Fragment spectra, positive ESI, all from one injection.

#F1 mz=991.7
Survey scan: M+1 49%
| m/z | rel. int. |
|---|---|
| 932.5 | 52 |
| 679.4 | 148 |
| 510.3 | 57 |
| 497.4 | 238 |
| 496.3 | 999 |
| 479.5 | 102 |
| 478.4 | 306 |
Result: Best ion formula, uncertain: C48H101N2O14P2+. Another ion of the same compound would help confirm this. Retention 100.8 min. Collision energy 35.

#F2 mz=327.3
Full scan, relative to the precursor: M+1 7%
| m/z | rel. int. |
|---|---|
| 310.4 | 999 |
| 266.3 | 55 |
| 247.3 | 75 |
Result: Best ion formula, uncertain: C20H40NO2+. The selected precursor is its M+1 isotope peak. Retention 102.7 min. Collision energy 35.

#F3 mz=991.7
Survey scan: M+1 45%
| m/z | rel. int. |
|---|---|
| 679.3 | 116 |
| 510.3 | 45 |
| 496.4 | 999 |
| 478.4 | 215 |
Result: Tentatively the lipid LPC 16:0 (C24H50NO7P, [2M+H]+). Another ion of the same compound would help confirm this. Retention 100.6 min. Collision energy 35.

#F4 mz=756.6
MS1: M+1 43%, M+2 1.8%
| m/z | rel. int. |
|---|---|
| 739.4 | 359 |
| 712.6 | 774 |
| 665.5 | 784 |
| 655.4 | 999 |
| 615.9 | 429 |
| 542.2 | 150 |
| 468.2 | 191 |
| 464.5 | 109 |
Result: Best ion formula, uncertain: C42H79NO8P+. Retention 100.0 min. Collision energy 35.

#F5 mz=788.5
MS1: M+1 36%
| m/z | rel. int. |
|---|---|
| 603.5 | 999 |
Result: Best ion formula, uncertain: C42H79NO10P+. Retention 99.4 min. Collision energy 35.

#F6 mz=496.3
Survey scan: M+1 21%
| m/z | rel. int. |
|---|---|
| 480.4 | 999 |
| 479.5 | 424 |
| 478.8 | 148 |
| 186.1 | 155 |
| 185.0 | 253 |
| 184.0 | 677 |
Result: Best ion formula, uncertain: C24H51NO7P+. Retention 99.4 min. Collision energy 35.

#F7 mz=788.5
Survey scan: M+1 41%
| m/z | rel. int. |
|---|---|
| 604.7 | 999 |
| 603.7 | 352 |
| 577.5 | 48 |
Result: Best ion formula, uncertain: C42H79NO10P+. Retention 99.7 min. Collision energy 35.

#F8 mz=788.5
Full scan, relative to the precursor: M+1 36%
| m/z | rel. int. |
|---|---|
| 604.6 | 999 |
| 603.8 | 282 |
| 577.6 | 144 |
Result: Best ion formula, uncertain: C42H79NO10P+. This scan alone may not settle the call. Retention 99.3 min. Collision energy 35.

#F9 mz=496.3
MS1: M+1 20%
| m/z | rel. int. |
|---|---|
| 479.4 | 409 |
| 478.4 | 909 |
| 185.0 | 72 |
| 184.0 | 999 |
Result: Best ion formula, uncertain: C24H51NO7P+. This scan alone may not settle the call. Retention 102.5 min. Collision energy 35.

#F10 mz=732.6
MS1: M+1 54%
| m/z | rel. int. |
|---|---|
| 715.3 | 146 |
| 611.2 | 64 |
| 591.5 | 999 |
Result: Best ion formula, uncertain: C40H79NO8P+. Retention 99.3 min. Collision energy 35.

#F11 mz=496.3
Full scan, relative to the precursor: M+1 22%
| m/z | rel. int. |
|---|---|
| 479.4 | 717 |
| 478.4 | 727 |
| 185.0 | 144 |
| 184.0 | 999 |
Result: Best ion formula, uncertain: C24H51NO7P+. This scan alone may not settle the call. Retention 100.8 min. Collision energy 35.

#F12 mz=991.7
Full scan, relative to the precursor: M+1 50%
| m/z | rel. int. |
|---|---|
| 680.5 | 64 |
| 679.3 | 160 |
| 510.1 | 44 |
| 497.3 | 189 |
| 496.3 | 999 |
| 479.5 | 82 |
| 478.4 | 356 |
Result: Best ion formula, uncertain: C48H101N2O14P2+. Another ion of the same compound would help confirm this. Retention 100.8 min. Collision energy 35.

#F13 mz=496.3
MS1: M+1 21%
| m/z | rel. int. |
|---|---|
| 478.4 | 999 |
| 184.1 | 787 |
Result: Best ion formula, uncertain: C24H51NO7P+. This scan alone may not settle the call. Retention 102.4 min. Collision energy 35.

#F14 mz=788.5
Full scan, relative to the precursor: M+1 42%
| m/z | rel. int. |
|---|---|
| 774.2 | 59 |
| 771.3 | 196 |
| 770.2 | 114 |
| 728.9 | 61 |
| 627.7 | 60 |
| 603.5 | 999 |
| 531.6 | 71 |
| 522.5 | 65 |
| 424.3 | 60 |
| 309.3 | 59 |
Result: Best ion formula, uncertain: C42H79NO10P+. Retention 100.2 min. Collision energy 35.

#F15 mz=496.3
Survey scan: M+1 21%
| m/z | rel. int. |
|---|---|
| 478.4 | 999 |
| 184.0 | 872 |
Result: Best ion formula, uncertain: C24H51NO7P+. This scan alone may not settle the call. Retention 102.5 min. Collision energy 35.

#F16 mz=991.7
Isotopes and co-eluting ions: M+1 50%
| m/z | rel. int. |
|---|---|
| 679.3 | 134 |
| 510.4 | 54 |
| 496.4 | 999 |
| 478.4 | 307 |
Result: Tentatively the lipid LPC 16:0 (C24H50NO7P, [2M+H]+). Another ion of the same compound would help confirm this. Retention 100.5 min. Collision energy 35.

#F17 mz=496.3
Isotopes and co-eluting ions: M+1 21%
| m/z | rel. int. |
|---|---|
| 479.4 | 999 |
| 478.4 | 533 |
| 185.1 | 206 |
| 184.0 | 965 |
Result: Best ion formula, uncertain: C24H51NO7P+. This scan alone may not settle the call. Retention 102.4 min. Collision energy 35.

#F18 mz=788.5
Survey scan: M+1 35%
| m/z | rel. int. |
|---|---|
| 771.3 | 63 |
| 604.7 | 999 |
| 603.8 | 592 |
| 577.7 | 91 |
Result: Best ion formula, uncertain: C42H79NO10P+. Retention 99.7 min. Collision energy 35.

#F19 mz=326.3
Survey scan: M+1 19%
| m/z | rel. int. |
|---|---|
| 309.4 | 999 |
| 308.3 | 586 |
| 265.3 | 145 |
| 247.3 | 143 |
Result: Best ion formula, uncertain: C20H40NO2+. Retention 102.6 min. Collision energy 35.

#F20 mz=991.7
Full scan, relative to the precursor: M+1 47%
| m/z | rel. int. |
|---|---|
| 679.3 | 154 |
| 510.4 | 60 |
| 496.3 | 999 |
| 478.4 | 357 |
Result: Tentatively the lipid LPC 16:0 (C24H50NO7P, [2M+H]+). Another ion of the same compound would help confirm this. Retention 100.6 min. Collision energy 35.

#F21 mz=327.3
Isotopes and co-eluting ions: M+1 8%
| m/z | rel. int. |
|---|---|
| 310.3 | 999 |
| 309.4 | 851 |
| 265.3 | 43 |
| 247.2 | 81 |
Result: Best ion formula, uncertain: C20H40NO2+. The selected precursor is its M+1 isotope peak. Retention 102.7 min. Collision energy 35.

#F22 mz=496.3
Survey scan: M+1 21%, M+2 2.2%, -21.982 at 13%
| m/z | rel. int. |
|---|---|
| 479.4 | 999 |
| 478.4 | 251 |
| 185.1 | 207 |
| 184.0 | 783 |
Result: Best ion formula, uncertain: C24H51NO7P+. Retention 103.2 min. Collision energy 35.

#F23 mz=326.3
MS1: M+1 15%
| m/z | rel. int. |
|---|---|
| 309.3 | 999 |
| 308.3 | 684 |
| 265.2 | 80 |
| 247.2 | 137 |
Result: Best ion formula, uncertain: C20H40NO2+. Retention 102.6 min. Collision energy 35.

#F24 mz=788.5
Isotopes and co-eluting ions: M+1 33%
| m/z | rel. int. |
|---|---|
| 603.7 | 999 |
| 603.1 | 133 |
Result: Best ion formula, uncertain: C42H79NO10P+. Retention 99.9 min. Collision energy 35.

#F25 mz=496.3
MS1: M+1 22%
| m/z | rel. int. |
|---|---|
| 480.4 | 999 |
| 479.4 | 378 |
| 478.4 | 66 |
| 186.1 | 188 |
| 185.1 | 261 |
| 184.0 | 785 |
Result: Best ion formula, uncertain: C24H51NO7P+. Retention 101.0 min. Collision energy 35.

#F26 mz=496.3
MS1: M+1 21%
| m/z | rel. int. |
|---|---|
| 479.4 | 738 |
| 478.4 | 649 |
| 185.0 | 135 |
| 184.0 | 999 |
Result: Best ion formula, uncertain: C24H51NO7P+. This scan alone may not settle the call. Retention 100.9 min. Collision energy 35.

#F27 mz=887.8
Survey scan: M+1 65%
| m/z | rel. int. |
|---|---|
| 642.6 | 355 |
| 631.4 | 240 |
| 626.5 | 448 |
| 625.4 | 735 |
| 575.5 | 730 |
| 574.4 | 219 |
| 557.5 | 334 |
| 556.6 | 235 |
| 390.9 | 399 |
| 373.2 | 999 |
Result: Best ion formula, uncertain: C57H107O6+. Retention 102.3 min. Collision energy 35.

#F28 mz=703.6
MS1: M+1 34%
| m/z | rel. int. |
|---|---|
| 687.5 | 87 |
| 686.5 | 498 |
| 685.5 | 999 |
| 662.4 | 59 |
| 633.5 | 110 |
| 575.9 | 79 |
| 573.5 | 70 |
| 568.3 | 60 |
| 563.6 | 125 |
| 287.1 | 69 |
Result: Best ion formula, uncertain: C39H80N2O6P+. Retention 100.0 min. Collision energy 35.

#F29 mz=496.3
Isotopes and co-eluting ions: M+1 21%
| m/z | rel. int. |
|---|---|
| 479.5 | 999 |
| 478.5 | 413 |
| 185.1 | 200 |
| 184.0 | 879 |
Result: Best ion formula, uncertain: C24H51NO7P+. This scan alone may not settle the call. Retention 102.5 min. Collision energy 35.

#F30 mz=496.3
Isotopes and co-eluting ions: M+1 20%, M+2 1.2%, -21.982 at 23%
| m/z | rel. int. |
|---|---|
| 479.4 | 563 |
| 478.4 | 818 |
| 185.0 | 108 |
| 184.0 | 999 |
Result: Best ion formula, uncertain: C24H51NO7P+. Retention 103.1 min. Collision energy 35.

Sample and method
Listed for the study as a whole: food metagenome, blank sample
Acquired on: LTQ-FT (Thermo Fisher Scientific)
Run details: food: Bread; organism: food metagenome
Data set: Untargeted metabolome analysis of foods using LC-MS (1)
